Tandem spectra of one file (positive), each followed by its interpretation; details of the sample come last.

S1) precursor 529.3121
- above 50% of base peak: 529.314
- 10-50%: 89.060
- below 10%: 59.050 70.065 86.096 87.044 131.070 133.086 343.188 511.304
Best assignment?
Low-mass fragments fit 131.070 C6H11O3+, 89.060 C4H9O2+, 87.044 C4H7O2+, 86.096 C5H12N+, 70.065 C4H8N+, 59.050 C3H7O+. RT = 274 s

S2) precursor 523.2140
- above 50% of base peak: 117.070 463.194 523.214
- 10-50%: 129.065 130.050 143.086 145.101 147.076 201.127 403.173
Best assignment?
Formula candidates: C21H35N2O13+, score 0.31. Losses from the precursor: C2H4O2 to 463.194. Low-mass fragments fit 147.076 C5H11N2O3+, 145.101 C11H13+, 143.086 C11H11+, 130.050 C5H8NO3+, 129.065 C5H9N2O2+, 117.070 C9H9+. RT = 283 s

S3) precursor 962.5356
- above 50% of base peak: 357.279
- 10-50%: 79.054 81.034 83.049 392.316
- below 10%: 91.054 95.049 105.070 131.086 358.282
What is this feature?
[2M+NH4]+ of C24H40O7S; a weak lead is CC(CCC(=O)O)C1CCC2C3CCC4CC(OS(=O)(=O)O)CCC4(C)C3CC(O)C12C or something close to it. This ion alone may not settle the call. Estimated probability 0.57. RT = 282 s.
Annotated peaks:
79.054 C6H7+
81.034 C5H5O+
83.049 C5H7O+
91.054 C7H7+
95.049 C6H7O+
105.070 C8H9+
131.086 C10H11+
357.279 C24H37O2+
392.316 C24H42NO3+

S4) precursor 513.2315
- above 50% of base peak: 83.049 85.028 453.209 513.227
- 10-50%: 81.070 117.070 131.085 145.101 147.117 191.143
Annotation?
Low-mass fragments fit 147.117 C11H15+, 145.101 C11H13+, 131.085 C10H11+, 117.070 C9H9+, 85.028 C4H5O2+, 83.049 C5H7O+, 81.070 C6H9+. RT = 279 s

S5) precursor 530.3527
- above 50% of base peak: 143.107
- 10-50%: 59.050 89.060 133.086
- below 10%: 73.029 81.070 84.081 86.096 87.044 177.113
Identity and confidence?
Tentatively CCCCCC(=O)OCCOCCOCCOCCOCCOCCOCCOCCOCCO (C24H48O11, [M+NH4]+). Estimated probability 0.63. RT = 272 s.
Annotated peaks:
59.050 C3H7O+
73.029 C3H5O2+
81.070 C6H9+
87.044 C4H7O2+
89.060 C4H9O2+
143.107 C8H15O2+
177.113 C8H17O4+
Chance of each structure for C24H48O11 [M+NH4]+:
CCCCCC(=O)OCCOCCOCCOCCOCCOCCOCCOCCOCCO (0.63)
none of these (0.37)

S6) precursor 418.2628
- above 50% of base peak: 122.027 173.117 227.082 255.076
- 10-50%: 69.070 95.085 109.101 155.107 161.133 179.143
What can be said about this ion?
Likely formula C21H39NO5S ([M+H]+, ion C21H40NO5S+). Likely class: Fatty Acyls. Estimated probability 0.90. RT = 278 s.
Annotated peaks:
69.070 C5H9+
95.085 C7H11+
109.101 C8H13+
122.027 C3H8NO2S+
155.107 C9H15O2+
161.133 C12H17+
173.117 C9H17O3+
179.143 C12H19O+

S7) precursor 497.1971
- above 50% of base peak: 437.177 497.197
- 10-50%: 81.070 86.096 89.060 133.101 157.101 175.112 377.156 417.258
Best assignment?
Losses from the precursor: C2H4O2 to 437.177. Low-mass fragments fit 157.101 C12H13+, 89.060 C4H9O2+, 86.096 C5H12N+, 81.070 C6H9+. RT = 281 s

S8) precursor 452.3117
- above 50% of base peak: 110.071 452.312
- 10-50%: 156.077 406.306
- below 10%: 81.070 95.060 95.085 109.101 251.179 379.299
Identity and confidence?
Likely formula C24H41N3O5 ([M+H]+, ion C24H42N3O5+). Estimated probability 0.79. RT = 276 s.
Annotated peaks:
81.070 C6H9+
95.060 C5H7N2+
95.085 C7H11+
109.101 C8H13+
110.071 C5H8N3+
156.077 C6H10N3O2+
406.306 C23H40N3O3+
452.312 C24H42N3O5+ (precursor)
Chance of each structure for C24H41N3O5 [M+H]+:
O=C(O)CCCCCCCCCCCCCCCCC(=O)NC(Cc1cnc[nH]1)C(=O)O (in silico) (0.11)
none of these (0.89)

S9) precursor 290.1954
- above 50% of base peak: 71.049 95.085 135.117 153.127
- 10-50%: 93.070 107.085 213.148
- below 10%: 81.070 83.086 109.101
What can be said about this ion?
Likely formula C14H24O5 ([M+NH4]+, ion C14H28NO5+). Estimated probability 0.83. RT = 273 s.
Annotated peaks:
71.049 C4H7O+
81.070 C6H9+
83.086 C6H11+
93.070 C7H9+
95.085 C7H11+
107.085 C8H11+
109.101 C8H13+
135.117 C10H15+
153.127 C10H17O+
213.148 C12H21O3+

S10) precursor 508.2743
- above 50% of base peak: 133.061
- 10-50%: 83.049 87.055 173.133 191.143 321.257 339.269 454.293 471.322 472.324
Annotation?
Tentative composition C23H42NO11+. A better scan would help confirm this. Much of the strong signal is not assigned to this ion. RT = 283 s

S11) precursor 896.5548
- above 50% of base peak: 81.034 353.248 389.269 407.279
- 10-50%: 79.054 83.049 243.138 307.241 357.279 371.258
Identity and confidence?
Low-mass fragments fit 83.049 C5H7O+, 81.034 C5H5O+, 79.054 C6H7+. RT = 278 s

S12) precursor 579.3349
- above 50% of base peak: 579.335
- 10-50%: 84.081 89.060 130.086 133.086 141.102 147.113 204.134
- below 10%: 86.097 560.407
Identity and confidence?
Low-mass fragments fit 147.113 C6H15N2O2+, 141.102 C7H13N2O+, 130.086 C6H12NO2+, 89.060 C4H9O2+, 86.097 C5H12N+, 84.081 C5H10N+. RT = 274 s

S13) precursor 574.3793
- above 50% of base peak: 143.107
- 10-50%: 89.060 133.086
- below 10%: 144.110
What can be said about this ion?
[M+NH4]+ of C26H52O12, probably CCCCCC(=O)OCCOCCOCCOCCOCCOCCOCCOCCOCCOCCO. Likely class: Fatty Acyls. Estimated probability 0.73. RT = 273 s.
Annotated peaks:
89.060 C4H9O2+
143.107 C8H15O2+
Chance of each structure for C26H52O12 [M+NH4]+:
CCCCCC(=O)OCCOCCOCCOCCOCCOCCOCCOCCOCCOCCO (0.73)
none of these (0.27)

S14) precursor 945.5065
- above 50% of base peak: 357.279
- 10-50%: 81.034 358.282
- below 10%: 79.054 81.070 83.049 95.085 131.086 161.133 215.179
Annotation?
Ion formula C48H81O14S2+; adduct and structure open. A better scan would help confirm this. Estimated probability 0.95. RT = 280 s.
Annotated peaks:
79.054 C6H7+
81.034 C5H5O+
81.070 C6H9+
83.049 C5H7O+
95.085 C7H11+
131.086 C10H11+
161.133 C12H17+
215.179 C16H23+
357.279 C24H37O2+
Chance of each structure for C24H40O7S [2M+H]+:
Ursodeoxycholic acid 3-sulfate, CC(CCC(=O)O)C1CCC2C3C(O)CC4CC(OS(=O)(=O)O)CCC4(C)C3CCC12C (0.11)
CC(CCC(=O)O)C1CCC2C3CCC4CC(OS(=O)(=O)O)CCC4(C)C3CC(O)C12C (0.10)
deoxycholic acid 12-sulfate, CC(CCC(=O)O)C1CCC2C3CCC4CC(O)CCC4(C)C3CC(OS(=O)(=O)O)C12C (0.04)
Chenodeoxycholic acid sulfate, CC(CCC(=O)O)C1CCC2C3C(OS(=O)(=O)O)CC4CC(O)CCC4(C)C3CCC12C (0.03)
none of these (0.72)

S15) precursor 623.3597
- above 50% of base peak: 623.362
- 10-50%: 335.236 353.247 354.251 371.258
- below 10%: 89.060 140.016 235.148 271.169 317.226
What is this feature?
Likely formula C28H56O13 ([M+Na]+, ion C28H56NaO13+). This ion alone may not settle the call. Estimated probability 0.72. RT = 275 s.
Annotated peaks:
89.060 C4H9O2+
235.148 C18H19+
271.169 C18H23O2+
317.226 C24H29+
335.236 C24H31O+
623.362 C28H56NaO13+ (precursor)

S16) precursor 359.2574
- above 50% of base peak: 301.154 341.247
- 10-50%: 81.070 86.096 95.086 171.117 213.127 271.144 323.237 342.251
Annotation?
Losses from the precursor: H2O to 341.247, 2 H2O to 323.237. Low-mass fragments fit 171.117 C13H15+, 95.086 C7H11+, 86.096 C5H12N+, 81.070 C6H9+. RT = 275 s

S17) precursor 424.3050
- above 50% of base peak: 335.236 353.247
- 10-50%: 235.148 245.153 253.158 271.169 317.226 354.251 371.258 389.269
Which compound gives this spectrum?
Tentatively 7-Ketodeoxycholic acid, CC(CCC(=O)O)C1CCC2C3C(=O)CC4CC(O)CCC4(C)C3CC(O)C12C (C24H38O5, [M+NH4]+). Likely class: Steroids and steroid derivatives. Estimated probability 0.67. RT = 276 s.
Annotated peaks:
335.236 C24H31O+
353.247 C24H33O2+
371.258 C24H35O3+
389.269 C24H37O4+
Chance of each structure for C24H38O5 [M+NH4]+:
7-Ketodeoxycholic acid, CC(CCC(=O)O)C1CCC2C3C(=O)CC4CC(O)CCC4(C)C3CC(O)C12C (0.67)
none of these (0.33)

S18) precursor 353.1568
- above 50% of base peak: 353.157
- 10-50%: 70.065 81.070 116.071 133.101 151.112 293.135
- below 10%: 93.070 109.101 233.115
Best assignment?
Losses from the precursor: C2H4O2 to 293.135. Low-mass fragments fit 151.112 C10H15O+, 116.071 C5H10NO2+, 109.101 C8H13+, 93.070 C7H9+, 81.070 C6H9+, 70.065 C4H8N+. RT = 280 s

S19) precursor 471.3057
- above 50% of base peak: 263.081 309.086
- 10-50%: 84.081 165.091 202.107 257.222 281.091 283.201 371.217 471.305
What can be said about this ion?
Tentative composition C24H43N2O7+. A better scan would help confirm this. Much of the strong signal is not assigned to this ion. RT = 273 s

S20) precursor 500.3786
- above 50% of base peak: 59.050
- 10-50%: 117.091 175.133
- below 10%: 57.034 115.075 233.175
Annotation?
[M+NH4]+ of C24H50O9, probably PPG (8), CC(O)COC(C)COC(C)COC(C)COC(C)COC(C)COC(C)COC(C)CO. Likely class: Organooxygen compounds. Estimated probability 0.72. RT = 273 s.
Annotated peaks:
57.034 C3H5O+
59.050 C3H7O+
117.091 C6H13O2+
175.133 C9H19O3+
233.175 C12H25O4+
Chance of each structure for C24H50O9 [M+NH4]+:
PPG (8), CC(O)COC(C)COC(C)COC(C)COC(C)COC(C)COC(C)COC(C)CO (0.72)
CC(O)COC(C)COC(C)COC(C)COCC(C)OCC(C)OCC(C)OCC(C)O (0.06)
none of these (0.22)

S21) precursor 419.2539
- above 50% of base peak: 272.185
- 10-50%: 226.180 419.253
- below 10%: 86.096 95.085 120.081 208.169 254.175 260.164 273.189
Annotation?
Tentative composition C26H36NaO3+. This ion alone may not settle the call. Much of the strong signal is not assigned to this ion. RT = 272 s

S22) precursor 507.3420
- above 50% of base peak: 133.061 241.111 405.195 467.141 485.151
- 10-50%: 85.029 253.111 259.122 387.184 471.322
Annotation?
[M+H]+ of C28H46N2O6; a weak lead is Asn-UDCA, CC(CCC(=O)NC(CC(N)=O)C(=O)O)C1CCC2C3C(O)CC4CC(O)CCC4(C)C3CCC12C or something close to it. Likely class: Steroids and steroid derivatives. Estimated probability 0.58. RT = 284 s.
Annotated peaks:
85.029 C4H5O2+
133.061 C4H9N2O3+
471.322 C28H43N2O4+
Chance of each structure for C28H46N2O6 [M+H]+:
Asn-UDCA, CC(CCC(=O)NC(CC(N)=O)C(=O)O)C1CCC2C3C(O)CC4CC(O)CCC4(C)C3CCC12C (0.19)
Asn-DCA, CC(CCC(=O)NC(CC(N)=O)C(=O)O)C1CCC2C3CCC4CC(O)CCC4(C)C3CC(O)C12C (0.15)
none of these (0.66)

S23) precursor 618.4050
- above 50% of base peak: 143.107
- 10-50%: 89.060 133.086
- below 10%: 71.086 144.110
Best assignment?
[M+NH4]+ of C28H56O13, probably CCCCCC(=O)OCCOCCOCCOCCOCCOCCOCCOCCOCCOCCOCCO. Estimated probability 0.72. RT = 276 s.
Annotated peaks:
89.060 C4H9O2+
143.107 C8H15O2+
Chance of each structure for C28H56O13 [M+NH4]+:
CCCCCC(=O)OCCOCCOCCOCCOCCOCCOCCOCCOCCOCCOCCO (0.72)
CCC(C)(C)C(=O)OCCOCCOCCOCCOCCOCCOCCOCCOCCOCCOCCO (0.03)
none of these (0.25)

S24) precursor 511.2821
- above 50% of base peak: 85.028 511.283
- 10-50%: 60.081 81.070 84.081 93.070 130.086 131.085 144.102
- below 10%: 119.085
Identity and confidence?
Formula candidates: C26H43N2O6S+, score 0.22. Low-mass fragments fit 144.102 C7H14NO2+, 131.085 C10H11+, 130.086 C6H12NO2+, 119.085 C9H11+, 93.070 C7H9+, 85.028 C4H5O2+, 84.081 C5H10N+, 81.070 C6H9+, 60.081 C3H10N+. RT = 277 s

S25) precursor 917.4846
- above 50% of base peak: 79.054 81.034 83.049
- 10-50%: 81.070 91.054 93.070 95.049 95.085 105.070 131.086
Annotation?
Low-mass fragments fit 131.086 C10H11+, 105.070 C8H9+, 95.085 C7H11+, 95.049 C6H7O+, 93.070 C7H9+, 91.054 C7H7+, 83.049 C5H7O+, 81.070 C6H9+, 81.034 C5H5O+, 79.054 C6H7+. RT = 279 s

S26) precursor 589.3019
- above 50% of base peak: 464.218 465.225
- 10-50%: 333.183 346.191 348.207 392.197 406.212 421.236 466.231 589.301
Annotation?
Likely formula C33H40N4O6 ([M+H]+, ion C33H41N4O6+). Likely class: Tetrapyrroles and derivatives. Estimated probability 0.75. RT = 271 s.
Annotated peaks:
333.183 C21H23N3O+•
346.191 C22H24N3O+
348.207 C22H26N3O+
392.197 C23H26N3O3+
406.212 C24H28N3O3+
464.218 C26H30N3O5+
465.225 C26H31N3O5+•
589.301 C33H41N4O6+ (precursor)
Chance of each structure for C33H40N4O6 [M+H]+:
CC=C1C(=CC2=NC(=Cc3[nH]c(CC4NC(=O)C(CC)=C4C)c(C)c3CCC(=O)O)C(CCC(=O)O)=C2C)NC(=O)C1C (in silico) (0.10)
none of these (0.90)

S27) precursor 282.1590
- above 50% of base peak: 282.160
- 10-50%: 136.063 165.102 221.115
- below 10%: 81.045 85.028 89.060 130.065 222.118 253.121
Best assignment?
Low-mass fragments fit 165.102 C9H13N2O+, 89.060 C4H9O2+, 81.045 C4H5N2+. RT = 280 s

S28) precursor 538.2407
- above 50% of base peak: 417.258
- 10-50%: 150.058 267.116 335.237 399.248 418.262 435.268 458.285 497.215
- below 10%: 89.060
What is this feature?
Losses from the precursor: SO3 to 458.285. Low-mass fragments fit 89.060 C4H9O2+. RT = 280 s

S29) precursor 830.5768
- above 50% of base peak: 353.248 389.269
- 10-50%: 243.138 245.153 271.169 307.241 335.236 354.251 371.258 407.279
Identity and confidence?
[2M+NH4]+ of C24H38O5; a weak lead is CC(CCC(=O)O)C1CCC2C3C(=O)C(O)C4CC(O)CCC4(C)C3CCC12C or something close to it. Likely class: Steroids and steroid derivatives. This ion alone may not settle the call. Estimated probability 0.69. RT = 277 s.
Annotated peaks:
243.138 C16H19O2+
245.153 C16H21O2+
271.169 C18H23O2+
307.241 C23H31+
335.236 C24H31O+
353.248 C24H33O2+
371.258 C24H35O3+
389.269 C24H37O4+
407.279 C24H39O5+

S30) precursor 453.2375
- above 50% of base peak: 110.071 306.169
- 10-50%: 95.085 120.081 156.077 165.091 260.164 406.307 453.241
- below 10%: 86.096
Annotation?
Low-mass fragments fit 156.077 C6H10N3O2+, 120.081 C8H10N+, 110.071 C5H8N3+, 95.085 C7H11+, 86.096 C5H12N+. RT = 275 s

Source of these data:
Source: Homo sapiens
Acquired on: Q Exactive
Study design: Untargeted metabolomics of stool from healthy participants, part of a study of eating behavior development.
Method: C18 RP-UHPLC, Q Exactive, positive mode
Clinical group: healthy
Extract: ethanol-water (9:1)
Material: stool
Title: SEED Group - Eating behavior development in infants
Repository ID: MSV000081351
